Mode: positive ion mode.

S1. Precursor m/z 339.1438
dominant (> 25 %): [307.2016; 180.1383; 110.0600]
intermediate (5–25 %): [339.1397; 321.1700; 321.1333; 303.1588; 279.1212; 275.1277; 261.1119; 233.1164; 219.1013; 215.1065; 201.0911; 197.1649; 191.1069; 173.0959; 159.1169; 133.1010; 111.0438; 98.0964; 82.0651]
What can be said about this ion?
Ion C17H23O7+, likely [M+H]+ of C17H22O7; structure open. Much of the strong signal is not assigned to this ion. Observed at 6.3 min.

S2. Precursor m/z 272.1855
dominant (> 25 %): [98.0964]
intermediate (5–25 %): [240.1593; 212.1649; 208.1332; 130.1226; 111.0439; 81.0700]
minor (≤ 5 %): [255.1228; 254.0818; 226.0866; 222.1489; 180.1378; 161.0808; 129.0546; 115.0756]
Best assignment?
Ion C14H26NO4+, likely [M+H]+ of C14H25NO4; structure open. Class: Fatty Acyls. Observed at 6.3 min.
Peak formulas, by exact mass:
81.0700: C6H9+
98.0964: C6H12N+
111.0439: C6H7O2+
129.0546: C6H9O3+
130.1226: C7H16NO+
208.1332: C12H18NO2+ (loss of C2H8O2)
212.1649: C12H22NO2+ (loss of C2H4O2)
222.1489: C13H20NO2+ (loss of CH6O2)
240.1593: C13H22NO3+ (loss of CH4O)

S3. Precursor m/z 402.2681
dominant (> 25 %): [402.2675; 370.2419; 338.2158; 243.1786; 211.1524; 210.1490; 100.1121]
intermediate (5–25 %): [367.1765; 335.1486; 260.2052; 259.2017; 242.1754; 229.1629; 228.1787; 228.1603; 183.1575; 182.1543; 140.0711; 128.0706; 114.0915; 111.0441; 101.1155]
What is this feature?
Best ion formula, uncertain: C20H37N2O6+. What was isolated is the M+1 isotope of that ion. Observed at 6.4 min.

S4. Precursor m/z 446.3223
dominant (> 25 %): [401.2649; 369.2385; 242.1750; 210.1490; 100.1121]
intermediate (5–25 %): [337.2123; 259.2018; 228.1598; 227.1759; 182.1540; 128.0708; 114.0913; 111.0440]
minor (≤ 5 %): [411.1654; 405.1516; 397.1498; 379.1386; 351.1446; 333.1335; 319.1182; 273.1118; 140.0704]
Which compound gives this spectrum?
Best ion formula, uncertain: C22H44N3O6+. This ion alone may not settle the call. Observed at 6.4 min.
Peak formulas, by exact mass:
100.1121: C6H14N+
111.0440: C6H7O2+
114.0913: C6H12NO+
128.0708: C6H10NO2+
182.1540: C11H20NO+
210.1490: C12H20NO2+
227.1759: C12H23N2O2+
228.1598: C12H22NO3+
242.1750: C13H24NO3+
259.2018: C13H27N2O3+
369.2385: C19H33N2O5+ (loss of C3H11NO)
401.2649: C20H37N2O6+ (loss of C2H7N)

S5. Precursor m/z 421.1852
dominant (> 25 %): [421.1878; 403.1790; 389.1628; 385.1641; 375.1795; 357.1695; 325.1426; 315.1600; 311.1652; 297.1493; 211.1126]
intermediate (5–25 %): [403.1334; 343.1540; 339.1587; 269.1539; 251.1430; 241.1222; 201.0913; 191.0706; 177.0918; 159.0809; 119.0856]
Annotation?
Best ion formula, uncertain: C22H29O8+. Observed at 6.4 min.
Peak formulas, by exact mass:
119.0856: C9H11+
159.0809: C11H11O+
177.0918: C11H13O2+
191.0706: C11H11O3+
201.0913: C13H13O2+
211.1126: C15H15O+
241.1222: C16H17O2+
251.1430: C18H19O+
269.1539: C18H21O2+
297.1493: C19H21O3+
311.1652: C20H23O3+
315.1600: C19H23O4+
325.1426: C20H21O4+ (loss of C2H8O4)
339.1587: C21H23O4+ (loss of CH6O4)
343.1540: C20H23O5+ (loss of C2H6O3)
357.1695: C21H25O5+ (loss of CH2O2 + H2O)
375.1795: C21H27O6+ (loss of CH2O2)
385.1641: C22H25O6+ (loss of 2 H2O)
421.1878: precursor

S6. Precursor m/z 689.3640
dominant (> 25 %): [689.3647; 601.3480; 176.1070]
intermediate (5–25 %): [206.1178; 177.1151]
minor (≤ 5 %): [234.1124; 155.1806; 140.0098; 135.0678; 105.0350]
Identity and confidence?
Formula candidates: C36H53N2O11+ 0.26. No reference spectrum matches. Observed at 6.4 min.

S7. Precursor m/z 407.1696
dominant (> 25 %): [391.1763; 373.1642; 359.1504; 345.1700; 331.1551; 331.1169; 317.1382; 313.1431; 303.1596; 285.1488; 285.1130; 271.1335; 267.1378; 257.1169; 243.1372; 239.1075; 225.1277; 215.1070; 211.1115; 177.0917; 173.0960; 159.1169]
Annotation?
Ion C21H27O8+, likely [M+H]+ of C21H26O8; structure open. This scan alone may not settle the call. Observed at 6.5 min.
Peak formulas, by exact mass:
159.1169: C12H15+
173.0960: C12H13O+
177.0917: C11H13O2+
211.1115: C15H15O+
215.1070: C14H15O2+
225.1277: C16H17O+
239.1075: C16H15O2+
243.1372: C16H19O2+
257.1169: C16H17O3+
267.1378: C18H19O2+
271.1335: C17H19O3+
285.1130: C17H17O4+
285.1488: C18H21O3+
303.1596: C18H23O4+
313.1431: C19H21O4+ (loss of C2H6O4)
317.1382: C18H21O5+ (loss of C3H6O3)
331.1169: C18H19O6+ (loss of C3H8O2)
331.1551: C19H23O5+ (loss of C2H4O3)
345.1700: C20H25O5+ (loss of CH2O3)
Chance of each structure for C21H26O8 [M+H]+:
C=C1C(O)C2(O)OCC34C(CC5C(C)=CC(=O)C(O)C5(C)C23)OC(=O)C(OC)C14 5%
Ailantinol A, COC(=O)C(C)C1CC(=O)OC2CC3C(C)=CC(=O)C(O)C3(C)C3C(=O)OCC213 5%
other 90%

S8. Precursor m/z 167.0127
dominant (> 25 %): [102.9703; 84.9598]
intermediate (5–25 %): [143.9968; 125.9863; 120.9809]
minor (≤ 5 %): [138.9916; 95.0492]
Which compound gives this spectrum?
Likely inorganic or metal-containing ion. Observed at 6.7 min.

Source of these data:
Source given for the study: environmental samples
MS platform: Q Exactive
Material: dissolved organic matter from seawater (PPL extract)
Extract: solid phase extraction (PPL), methanol
Method: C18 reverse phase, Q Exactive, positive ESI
Title: Lab ETNP 2017 and 2018
Tags: DOM, marine metabolomes
